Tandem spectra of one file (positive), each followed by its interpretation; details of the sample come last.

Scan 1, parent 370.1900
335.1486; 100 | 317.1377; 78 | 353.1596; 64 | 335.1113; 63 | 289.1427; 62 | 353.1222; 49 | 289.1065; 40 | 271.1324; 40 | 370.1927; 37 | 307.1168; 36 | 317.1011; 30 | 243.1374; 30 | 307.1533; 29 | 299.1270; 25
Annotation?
Likely calcium adduct ion: CaC17H32NO5+. tR 267 s.

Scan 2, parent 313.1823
313.1825; 100 "C17H29O3S+ (precursor)" | 141.0365; 44 "C7H9OS+" | 295.1720; 43 "C17H27O2S+ (H2O lost)" | 157.0315; 34 "C7H9O2S+" | 111.0261; 32 "C6H7S+" | 97.0105; 27 "C5H5S+" | 113.0417; 24 "C6H9S+" | 159.0471; 20 "C7H11O2S+" | 145.1009; 19 "C11H13+" | 123.1165; 19 "C9H15+" | 95.0854; 17 "C7H11+" | 81.0698; 17 "C6H9+" | 131.0853; 16 "C10H11+" | 227.1096; 15 "C12H19O2S+ (C5H10O lost)"
Which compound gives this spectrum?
Tentative composition C17H29O3S+. tR 266 s.

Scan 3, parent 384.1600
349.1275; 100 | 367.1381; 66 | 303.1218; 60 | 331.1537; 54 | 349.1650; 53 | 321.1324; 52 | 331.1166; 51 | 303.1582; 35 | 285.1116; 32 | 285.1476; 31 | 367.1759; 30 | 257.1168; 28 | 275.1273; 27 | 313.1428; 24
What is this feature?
Likely calcium adduct ion: CaC13H32N2O6S+. tR 271 s.

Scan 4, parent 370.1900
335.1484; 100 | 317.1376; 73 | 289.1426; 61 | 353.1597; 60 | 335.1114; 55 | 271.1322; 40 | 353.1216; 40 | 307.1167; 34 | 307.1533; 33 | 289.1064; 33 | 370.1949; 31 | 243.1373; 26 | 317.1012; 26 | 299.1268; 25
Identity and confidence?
Likely calcium adduct ion: CaC17H32NO5+. tR 280 s.

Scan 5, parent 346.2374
346.2371; 100 "C21H32NO3+ (precursor)" | 245.1768; 16 "C16H23NO+•" | 311.1112; 4 | 293.1373; 4 | 311.1476; 3 | 265.1065; 3 | 190.1220; 2 "C12H16NO+" | 283.1165; 2 | 293.1010; 2 | 230.1534; 2 "C15H20NO+" | 247.1322; 2 "C15H19O3+ (C6H13N lost)" | 265.1424; 2 | 275.1268; 2 | 202.1584; 2 "C14H20N+"
Annotation?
Tentative composition C21H32NO3+. A better scan would help confirm this. tR 282 s.

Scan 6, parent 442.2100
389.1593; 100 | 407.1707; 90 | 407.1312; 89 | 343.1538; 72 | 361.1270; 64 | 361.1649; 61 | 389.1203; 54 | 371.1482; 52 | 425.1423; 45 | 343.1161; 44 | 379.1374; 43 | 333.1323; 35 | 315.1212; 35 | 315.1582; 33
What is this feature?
Unknown. tR 279 s.

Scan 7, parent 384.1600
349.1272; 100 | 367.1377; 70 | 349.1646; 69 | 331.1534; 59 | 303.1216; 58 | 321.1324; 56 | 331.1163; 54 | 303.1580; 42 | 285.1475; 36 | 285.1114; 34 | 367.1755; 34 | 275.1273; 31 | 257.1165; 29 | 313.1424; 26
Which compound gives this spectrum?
Likely calcium adduct ion: CaC13H32N2O6S+. tR 287 s.

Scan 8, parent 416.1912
363.1429; 100 "C19H23O7+ (2 H2O + NH3 lost)" | 381.1535; 98 "C19H25O8+ (H2O + NH3 lost)" | 317.1371; 69 "C18H21O5+ (CH9NO4 lost)" | 335.1479; 63 "C18H23O6+ (CH7NO3 lost)" | 345.1324; 54 "C19H21O6+ (H9NO3 lost)" | 381.1152; 49 | 299.1263; 40 "C18H19O4+" | 335.1109; 36 "C17H19O7+ (C2H11NO2 lost)" | 289.1421; 34 "C17H21O4+" | 353.1589; 33 "C18H25O7+ (CH5NO2 lost)" | 271.1319; 32 "C17H19O3+" | 363.1050; 32 | 399.1697; 28 | 416.1914; 28 "C19H30NO9+ (precursor)"
What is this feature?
Ion C19H30NO9+, likely [M+NH4]+ of C19H26O9; structure open. tR 272 s.

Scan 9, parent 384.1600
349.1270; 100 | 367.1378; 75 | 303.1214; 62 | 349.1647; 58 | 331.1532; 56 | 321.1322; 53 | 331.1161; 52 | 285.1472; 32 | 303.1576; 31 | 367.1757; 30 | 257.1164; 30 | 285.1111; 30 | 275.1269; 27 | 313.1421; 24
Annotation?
Likely calcium adduct ion: CaC13H32N2O6S+. tR 278 s.

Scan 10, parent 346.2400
346.2370; 100 "C21H32NO3+ (precursor)" | 190.1221; 12 "C12H16NO+" | 245.1767; 11 "C16H23NO+•" | 171.1164; 4 "C13H15+" | 105.0696; 3 "C8H9+" | 100.0754; 3 "C5H10NO+" | 311.1475; 2 | 311.1112; 2 | 293.1369; 2 | 230.1533; 1 "C15H20NO+" | 265.1062; 1 | 302.2100; 1 "C19H28NO2+ (C2H4O lost)" | 189.1269; 1 "C13H17O+" | 149.0958; 1 "C10H13O+"
Identity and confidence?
Tentative composition C21H32NO3+. tR 288 s.

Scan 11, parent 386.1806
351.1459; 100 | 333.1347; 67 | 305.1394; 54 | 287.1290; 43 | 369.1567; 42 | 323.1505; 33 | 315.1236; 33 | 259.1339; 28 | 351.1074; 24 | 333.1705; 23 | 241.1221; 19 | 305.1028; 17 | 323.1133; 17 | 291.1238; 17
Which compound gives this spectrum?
The ion is C18H28NO8+. A better scan would help confirm this. tR 269 s.

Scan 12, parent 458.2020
423.1663; 100 | 405.1527; 93 "C21H25O8+ (2 H2O + NH3 lost)" | 377.1594; 71 "C20H25O7+ (CH7NO3 lost)" | 359.1486; 66 "C20H23O6+ (CH9NO4 lost)" | 387.1400; 45 | 341.1377; 40 "C20H21O5+" | 331.1535; 40 "C19H23O5+" | 313.1425; 36 "C19H21O4+" | 395.1763; 27 | 317.1378; 27 "C18H21O5+" | 377.1206; 26 | 363.1431; 26 "C19H23O7+ (C2H9NO3 lost)" | 285.1475; 25 "C18H21O3+" | 387.1891; 23 "C18H29NO8+•"
Best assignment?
The ion is C21H32NO10+. tR 290 s.

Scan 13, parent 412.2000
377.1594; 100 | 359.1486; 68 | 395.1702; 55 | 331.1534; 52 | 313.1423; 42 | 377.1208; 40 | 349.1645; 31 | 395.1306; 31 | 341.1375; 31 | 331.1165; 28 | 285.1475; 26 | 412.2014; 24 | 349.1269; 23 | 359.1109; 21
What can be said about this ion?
Unassigned. tR 291 s.

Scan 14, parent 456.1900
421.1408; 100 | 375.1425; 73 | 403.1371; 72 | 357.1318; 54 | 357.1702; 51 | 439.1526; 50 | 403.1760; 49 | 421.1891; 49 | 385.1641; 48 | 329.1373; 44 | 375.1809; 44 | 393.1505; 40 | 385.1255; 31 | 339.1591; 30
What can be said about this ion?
No confident match or formula. tR 297 s.

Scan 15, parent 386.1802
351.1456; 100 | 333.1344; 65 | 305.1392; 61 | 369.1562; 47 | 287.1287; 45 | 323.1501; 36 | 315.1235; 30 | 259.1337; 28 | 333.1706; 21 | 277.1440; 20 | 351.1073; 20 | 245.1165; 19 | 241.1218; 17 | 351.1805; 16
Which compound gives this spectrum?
The ion is C18H28NO8+. A better scan would help confirm this. tR 275 s.

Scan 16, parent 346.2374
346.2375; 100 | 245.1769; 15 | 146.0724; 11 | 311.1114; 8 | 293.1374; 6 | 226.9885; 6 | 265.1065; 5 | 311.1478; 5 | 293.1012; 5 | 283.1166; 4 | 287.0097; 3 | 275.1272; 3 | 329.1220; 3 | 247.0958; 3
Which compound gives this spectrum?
Tentative composition C21H32NO3+. A better scan would help confirm this. tR 271 s.

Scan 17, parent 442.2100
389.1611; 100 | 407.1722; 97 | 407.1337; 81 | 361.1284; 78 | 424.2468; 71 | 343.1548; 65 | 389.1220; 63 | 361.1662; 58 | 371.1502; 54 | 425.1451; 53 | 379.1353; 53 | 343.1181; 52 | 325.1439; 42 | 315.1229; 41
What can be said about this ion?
Losses from the precursor: H2O + NH3 to 407.1722. tR 272 s.

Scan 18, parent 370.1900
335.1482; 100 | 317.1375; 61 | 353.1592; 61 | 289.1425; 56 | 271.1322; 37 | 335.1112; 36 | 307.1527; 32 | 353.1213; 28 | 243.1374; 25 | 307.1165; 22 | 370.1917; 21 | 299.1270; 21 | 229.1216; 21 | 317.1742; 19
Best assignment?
Likely calcium adduct ion: CaC17H32NO5+. tR 299 s.

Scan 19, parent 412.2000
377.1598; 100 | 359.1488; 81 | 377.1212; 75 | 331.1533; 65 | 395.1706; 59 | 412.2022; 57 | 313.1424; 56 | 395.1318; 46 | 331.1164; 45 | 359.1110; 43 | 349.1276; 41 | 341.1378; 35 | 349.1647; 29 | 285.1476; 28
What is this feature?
No confident match or formula. tR 272 s.

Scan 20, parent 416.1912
381.1537; 100 "C19H25O8+ (H2O + NH3 lost)" | 363.1430; 79 "C19H23O7+ (2 H2O + NH3 lost)" | 335.1483; 68 "C18H23O6+ (CH7NO3 lost)" | 317.1376; 65 "C18H21O5+ (CH9NO4 lost)" | 345.1327; 49 "C19H21O6+ (H9NO3 lost)" | 353.1593; 38 "C18H25O7+ (CH5NO2 lost)" | 299.1268; 36 "C18H19O4+" | 289.1431; 35 "C17H21O4+" | 399.1663; 34 | 271.1326; 31 "C17H19O3+" | 363.1807; 30 | 345.1702; 26 | 335.1112; 26 "C17H19O7+ (C2H11NO2 lost)" | 321.1327; 25 "C17H21O6+ (C2H9NO3 lost)"
Best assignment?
Ion C19H30NO9+, likely [M+NH4]+ of C19H26O9; structure open. tR 296 s.

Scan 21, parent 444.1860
409.1446; 100 | 391.1371; 85 "C20H23O8+ (2 H2O + NH3 lost)" | 363.1430; 70 "C19H23O7+ (CH7NO3 lost)" | 345.1323; 60 "C19H21O6+ (CH9NO4 lost)" | 391.1763; 41 | 381.1537; 39 "C19H25O8+ (CH5NO2 lost)" | 345.1696; 37 | 373.1645; 37 | 299.1271; 32 "C18H19O4+" | 317.1375; 32 "C18H21O5+" | 373.1265; 31 "C20H21O7+ (H9NO3 lost)" | 427.1557; 29 | 327.1219; 28 "C19H19O5+" | 327.1587; 27
Which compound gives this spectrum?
Ion C20H30NO10+, likely [M+NH4]+ of C20H26O10; structure open. tR 285 s.

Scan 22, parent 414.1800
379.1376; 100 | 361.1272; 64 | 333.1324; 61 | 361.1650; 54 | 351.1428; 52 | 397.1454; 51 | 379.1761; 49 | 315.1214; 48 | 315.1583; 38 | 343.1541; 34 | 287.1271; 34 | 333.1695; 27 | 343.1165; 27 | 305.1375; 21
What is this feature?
Likely metal adduct ion. tR 284 s.

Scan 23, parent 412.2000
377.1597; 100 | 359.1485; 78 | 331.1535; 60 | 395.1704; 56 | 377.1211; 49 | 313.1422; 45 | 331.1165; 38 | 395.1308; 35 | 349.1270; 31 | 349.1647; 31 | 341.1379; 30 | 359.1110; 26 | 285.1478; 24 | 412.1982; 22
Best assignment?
No confident match or formula. tR 285 s.

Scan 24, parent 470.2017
435.1663; 100 | 417.1523; 98 "C22H25O8+ (2 H2O + NH3 lost)" | 453.3425; 89 | 389.1604; 70 | 371.1479; 63 "C21H23O6+ (CH9NO4 lost)" | 399.1388; 48 | 343.1536; 39 "C20H23O5+" | 325.1426; 38 "C20H21O4+" | 453.1817; 38 | 353.1376; 28 "C21H21O5+" | 407.1767; 26 "C17H29NO10+•" | 375.1431; 26 "C20H23O7+ (C2H9NO3 lost)" | 435.3303; 26 | 399.1815; 23
What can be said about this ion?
The ion is C22H32NO10+. tR 277 s.

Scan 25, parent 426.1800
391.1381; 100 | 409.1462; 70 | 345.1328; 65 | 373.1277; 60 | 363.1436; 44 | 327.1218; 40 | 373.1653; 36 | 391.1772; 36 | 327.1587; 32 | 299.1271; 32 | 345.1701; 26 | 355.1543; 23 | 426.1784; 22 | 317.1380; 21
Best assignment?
Not annotated. tR 267 s.

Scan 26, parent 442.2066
389.1595; 100 "C21H25O7+ (2 H2O + NH3 lost)" | 407.1706; 100 "C21H27O8+ (H2O + NH3 lost)" | 407.1311; 80 | 343.1536; 71 "C20H23O5+ (CH9NO4 lost)" | 361.1647; 63 "C20H25O6+ (CH7NO3 lost)" | 361.1271; 59 "C19H21O7+ (C2H11NO2 lost)" | 389.1199; 51 | 371.1481; 45 "C21H23O6+ (H9NO3 lost)" | 315.1583; 43 "C19H23O4+" | 379.1370; 42 "C19H23O8+ (C2H9NO lost)" | 425.1416; 40 | 325.1425; 39 "C20H21O4+" | 297.1477; 37 "C19H21O3+" | 425.1918; 36
Best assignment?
Ion C21H32NO9+, likely [M+NH4]+ of C21H28O9; structure open. tR 295 s.

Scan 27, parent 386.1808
351.1447; 100 | 305.1385; 64 "C17H21O5+ (CH7NO3 lost)" | 333.1335; 63 "C18H21O6+ (2 H2O + NH3 lost)" | 369.1535; 49 "C18H25O8+ (NH3 lost)" | 287.1282; 45 "C17H19O4+ (CH9NO4 lost)" | 323.1495; 34 "C17H23O6+ (CH5NO2 lost)" | 259.1332; 28 "C16H19O3+" | 351.1813; 26 | 333.1700; 25 | 315.1227; 25 "C18H19O5+ (H9NO3 lost)" | 277.1437; 21 "C16H21O4+" | 245.1169; 19 "C15H17O3+" | 315.1591; 18 | 241.1218; 18 "C16H17O2+"
Identity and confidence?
Ion C18H28NO8+, likely [M+NH4]+ of C18H24O8; structure open. tR 287 s.

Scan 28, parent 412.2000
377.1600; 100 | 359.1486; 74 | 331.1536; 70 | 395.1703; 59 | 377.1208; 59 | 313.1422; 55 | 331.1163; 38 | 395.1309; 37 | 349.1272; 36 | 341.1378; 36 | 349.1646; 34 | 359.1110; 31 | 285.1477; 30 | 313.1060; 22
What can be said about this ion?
Not annotated. tR 279 s.

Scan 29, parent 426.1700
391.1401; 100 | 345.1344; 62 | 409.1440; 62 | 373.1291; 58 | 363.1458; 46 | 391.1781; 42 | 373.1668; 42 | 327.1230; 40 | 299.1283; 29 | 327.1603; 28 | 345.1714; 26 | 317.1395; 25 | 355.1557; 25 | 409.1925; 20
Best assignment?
Losses from the precursor: NH3 to 409.1440. Tentative formulas, best first: C24H25FNO5+ 0.68. Assuming C24H25FNO5+: main product ions: 409.1440 C24H22FO5+, 327.1230 C19H19O5+. tR 274 s.
